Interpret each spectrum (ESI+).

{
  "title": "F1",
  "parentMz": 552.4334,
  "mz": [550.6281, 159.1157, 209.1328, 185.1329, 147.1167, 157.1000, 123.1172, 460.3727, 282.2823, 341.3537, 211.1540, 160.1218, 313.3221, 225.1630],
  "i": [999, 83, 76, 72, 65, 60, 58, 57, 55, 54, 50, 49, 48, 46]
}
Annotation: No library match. No formula scored well. By mass alone: 147.1167 C11H15+, 123.1172 C9H15+. RT 11.2 min.

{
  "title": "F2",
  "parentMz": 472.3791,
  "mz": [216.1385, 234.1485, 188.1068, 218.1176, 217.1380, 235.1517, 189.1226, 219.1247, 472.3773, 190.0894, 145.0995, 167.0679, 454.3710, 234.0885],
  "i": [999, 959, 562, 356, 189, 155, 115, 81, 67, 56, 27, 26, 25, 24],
  "ann": ["C14H18NO+", "C14H20NO2+", "C12H14NO+", "C13H16NO2+", "", "", "", "", "precursor", "", "", "", "", ""]
}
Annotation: Tentative composition C30H50NO3+. Confidence 0.70. RT 10.7 min.

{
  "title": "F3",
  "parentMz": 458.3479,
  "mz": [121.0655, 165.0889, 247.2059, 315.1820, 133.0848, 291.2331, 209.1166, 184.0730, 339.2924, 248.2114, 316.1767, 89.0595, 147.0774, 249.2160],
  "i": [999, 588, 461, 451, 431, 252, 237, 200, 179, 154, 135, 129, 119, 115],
  "ann": ["C8H9O+", "", "C17H27O+", "", "", "", "C12H17O3+", "C9H12O4+•", "C24H37N+•", "", "", "", "", ""]
}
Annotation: [M+NH4]+ of C25H44O6; a weak lead is CCCCCCCCCc1ccc(OCCOCCOCCOCCOCCO)cc1 or something close to it. Class: Benzene and substituted derivatives. A better scan would help confirm this. Confidence 0.51. RT 7.7 min.
Chance of each structure for C25H44O6 [M+NH4]+: CCCCCCC(C)(C)c1ccc(OCCOCCOCCOCCOCCO)cc1, p=26%; CCCCCCCCCc1ccc(OCCOCCOCCOCCOCCO)cc1, p=13%; none of these, p=61%

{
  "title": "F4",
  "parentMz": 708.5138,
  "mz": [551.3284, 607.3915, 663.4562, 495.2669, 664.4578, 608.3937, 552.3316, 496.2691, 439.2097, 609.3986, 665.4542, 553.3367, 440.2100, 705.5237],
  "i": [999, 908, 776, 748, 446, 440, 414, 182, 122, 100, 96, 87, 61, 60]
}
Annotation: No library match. Candidate ion formulas, none certain: C51H66NO+ (score 0.13, explains 46%). Mass differences fit C2H7N to 663.4562. RT 11.8 min.

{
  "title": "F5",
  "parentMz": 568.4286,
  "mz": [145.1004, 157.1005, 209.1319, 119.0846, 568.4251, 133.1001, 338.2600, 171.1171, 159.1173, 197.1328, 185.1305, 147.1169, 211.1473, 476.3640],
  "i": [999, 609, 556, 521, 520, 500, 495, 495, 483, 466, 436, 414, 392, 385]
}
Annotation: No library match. No formula scored well. By mass alone: 171.1171 C13H15+, 159.1173 C12H15+, 157.1005 C12H13+, 147.1169 C11H15+, 145.1004 C11H13+, 119.0846 C9H11+. RT 9.6 min.

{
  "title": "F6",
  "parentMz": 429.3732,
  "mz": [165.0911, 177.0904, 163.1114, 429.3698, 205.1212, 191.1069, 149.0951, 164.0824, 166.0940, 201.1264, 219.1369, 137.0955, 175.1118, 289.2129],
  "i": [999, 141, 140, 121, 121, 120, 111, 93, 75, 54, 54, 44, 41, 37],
  "ann": ["C10H13O2+", "C11H13O2+", "C11H15O+", "precursor", "C13H17O2+", "C12H15O2+", "C10H13O+", "", "", "C14H17O+", "C14H19O2+", "C9H13O+", "C12H15O+", ""]
}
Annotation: C29H49O2+; most likely C29H48O2 as [M+H]+. No structure assigned. Class: Prenol lipids. Confidence 0.73. RT 11.1 min.
Chance of each structure for C29H48O2 [M+H]+: C=C(C)CCCC(C)CCCC(C)CCCC1(C)CCc2c(C)c(O)c(C)c(C)c2O1, p=30%; C=C(C)C(CCC(C)CCCC(C)C)CCC1(C)CCc2c(C)c(O)c(C)c(C)c2O1, p=3%; none of these, p=67%

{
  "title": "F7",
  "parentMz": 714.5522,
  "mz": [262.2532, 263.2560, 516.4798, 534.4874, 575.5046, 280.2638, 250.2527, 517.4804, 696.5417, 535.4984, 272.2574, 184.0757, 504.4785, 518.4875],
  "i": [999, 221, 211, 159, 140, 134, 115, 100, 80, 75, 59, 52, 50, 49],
  "ann": ["C18H32N+", "", "", "C34H64NO3+", "C37H67O4+", "C18H34NO+", "C17H32N+", "", "C40H74NO8+ (loss of H2O)", "", "C16H34NO2+", "C12H10NO+", "C33H62NO2+", ""]
}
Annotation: Tentatively the lipid HexCer 34:2;O3 (C40H75NO9, [M+H]+). Confidence 0.52. RT 9.9 min.

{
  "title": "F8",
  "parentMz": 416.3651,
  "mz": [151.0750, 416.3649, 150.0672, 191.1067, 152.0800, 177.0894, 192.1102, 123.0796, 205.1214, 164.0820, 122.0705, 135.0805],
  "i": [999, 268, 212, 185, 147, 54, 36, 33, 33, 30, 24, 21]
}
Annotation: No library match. Candidate ion formulas, none certain: C24H51NO2P+ (score 0.15, explains 69%). RT 10.8 min.

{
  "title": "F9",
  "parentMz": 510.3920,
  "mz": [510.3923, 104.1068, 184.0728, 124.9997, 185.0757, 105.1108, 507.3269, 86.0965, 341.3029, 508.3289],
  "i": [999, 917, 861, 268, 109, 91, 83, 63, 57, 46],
  "ann": ["precursor", "C5H14NO+", "C5H15NO4P+", "C2H6O4P+", "", "", "", "C5H12N+", "C21H41O3+", ""]
}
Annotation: Likely the lipid LPC O-18:0 (C26H56NO6P, [M+H]+). Confidence 0.77. RT 7.8 min.

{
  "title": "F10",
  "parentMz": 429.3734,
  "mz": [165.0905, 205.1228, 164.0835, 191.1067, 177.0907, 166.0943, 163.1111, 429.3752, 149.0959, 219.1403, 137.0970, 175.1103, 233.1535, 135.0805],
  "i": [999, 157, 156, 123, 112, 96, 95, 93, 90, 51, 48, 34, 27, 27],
  "ann": ["C10H13O2+", "C13H17O2+", "C10H12O2+•", "C12H15O2+", "C11H13O2+", "", "C11H15O+", "precursor", "C10H13O+", "", "", "", "", ""]
}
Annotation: C29H49O2+; most likely C29H48O2 as [M+H]+. No structure assigned. Class: Prenol lipids. Confidence 0.74. RT 10.6 min.
Chance of each structure for C29H48O2 [M+H]+: C=C(C)CCCC(C)CCCC(C)CCCC1(C)CCc2c(C)c(O)c(C)c(C)c2O1, p=30%; C=C(C)C(CCC(C)CCCC(C)C)CCC1(C)CCc2c(C)c(O)c(C)c(C)c2O1, p=3%; none of these, p=67%

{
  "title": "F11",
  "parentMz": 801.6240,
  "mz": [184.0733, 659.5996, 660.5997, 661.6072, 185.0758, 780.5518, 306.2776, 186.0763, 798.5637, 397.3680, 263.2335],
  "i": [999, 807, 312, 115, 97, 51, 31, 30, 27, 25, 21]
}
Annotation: Tentative composition C45H87NO8P+. What was isolated is the M+1 isotope of that ion. RT 9.4 min.

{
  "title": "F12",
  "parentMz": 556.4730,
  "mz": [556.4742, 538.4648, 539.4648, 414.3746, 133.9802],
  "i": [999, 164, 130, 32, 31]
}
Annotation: Ion formula C36H62NO3+; adduct and structure open. A better scan would help confirm this. RT 11.3 min.

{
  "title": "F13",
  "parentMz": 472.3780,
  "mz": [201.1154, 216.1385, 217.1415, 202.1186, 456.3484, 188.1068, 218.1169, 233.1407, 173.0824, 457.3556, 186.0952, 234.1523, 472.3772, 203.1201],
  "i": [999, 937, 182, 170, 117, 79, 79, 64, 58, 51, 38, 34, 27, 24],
  "ann": ["C13H15NO+•", "C14H18NO+", "", "", "C29H46NO3+ (loss of CH4)", "C12H14NO+", "C13H16NO2+", "", "", "", "", "", "precursor", ""]
}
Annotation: Tentative composition C30H50NO3+. Confidence 0.71. RT 10.5 min.

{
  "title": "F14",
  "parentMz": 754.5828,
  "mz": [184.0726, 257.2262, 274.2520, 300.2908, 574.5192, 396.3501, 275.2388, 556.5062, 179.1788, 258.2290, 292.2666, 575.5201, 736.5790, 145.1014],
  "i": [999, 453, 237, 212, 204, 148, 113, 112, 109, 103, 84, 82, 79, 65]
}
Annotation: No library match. No formula scored well. Mass differences fit C6H12O6 to 574.5192. By mass alone: 145.1014 C11H13+. RT 10.4 min.

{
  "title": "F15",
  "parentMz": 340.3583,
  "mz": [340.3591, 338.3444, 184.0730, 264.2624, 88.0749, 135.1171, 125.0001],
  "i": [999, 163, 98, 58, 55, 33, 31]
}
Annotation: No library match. No formula scored well. By mass alone: 135.1171 C10H15+, 88.0749 C4H10NO+. RT 10.0 min.

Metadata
Source given for the study: food metagenome
Acquired on: maXis
Preparation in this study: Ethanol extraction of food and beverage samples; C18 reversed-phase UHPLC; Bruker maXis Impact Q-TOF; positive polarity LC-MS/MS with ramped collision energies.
Extract: ethanol
Method: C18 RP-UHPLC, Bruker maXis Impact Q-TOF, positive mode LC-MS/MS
Material: food and beverage
Study: Global Foodomics dataset 3500
